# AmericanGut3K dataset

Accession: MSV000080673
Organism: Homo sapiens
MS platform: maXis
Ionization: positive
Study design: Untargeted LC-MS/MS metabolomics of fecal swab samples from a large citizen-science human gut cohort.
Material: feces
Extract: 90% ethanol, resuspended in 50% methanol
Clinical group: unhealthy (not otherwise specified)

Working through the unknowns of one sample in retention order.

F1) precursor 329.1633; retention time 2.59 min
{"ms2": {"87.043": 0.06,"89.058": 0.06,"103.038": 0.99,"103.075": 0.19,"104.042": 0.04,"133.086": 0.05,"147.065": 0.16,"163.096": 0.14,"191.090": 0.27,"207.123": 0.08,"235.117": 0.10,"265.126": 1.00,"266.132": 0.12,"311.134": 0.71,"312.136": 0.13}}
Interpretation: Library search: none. No formula scored well. Low-mass fragments fit 103.038 C4H7O3+, 87.043 C4H7O2+.

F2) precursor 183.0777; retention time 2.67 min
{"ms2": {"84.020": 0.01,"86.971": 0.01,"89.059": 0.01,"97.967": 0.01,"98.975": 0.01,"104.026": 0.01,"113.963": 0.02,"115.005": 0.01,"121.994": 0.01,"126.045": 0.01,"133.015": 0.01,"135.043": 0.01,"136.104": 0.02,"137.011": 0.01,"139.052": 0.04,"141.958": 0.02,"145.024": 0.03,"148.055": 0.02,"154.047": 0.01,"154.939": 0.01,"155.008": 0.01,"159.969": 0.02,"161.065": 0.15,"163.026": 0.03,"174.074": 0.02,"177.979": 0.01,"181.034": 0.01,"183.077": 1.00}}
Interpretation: Tentative composition C11H12NaO+. Another ion of the same compound would help confirm this.

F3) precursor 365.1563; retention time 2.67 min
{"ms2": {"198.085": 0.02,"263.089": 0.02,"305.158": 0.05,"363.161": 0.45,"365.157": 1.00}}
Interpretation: Tentative composition C14H30KO8+. Another ion of the same compound would help confirm this.
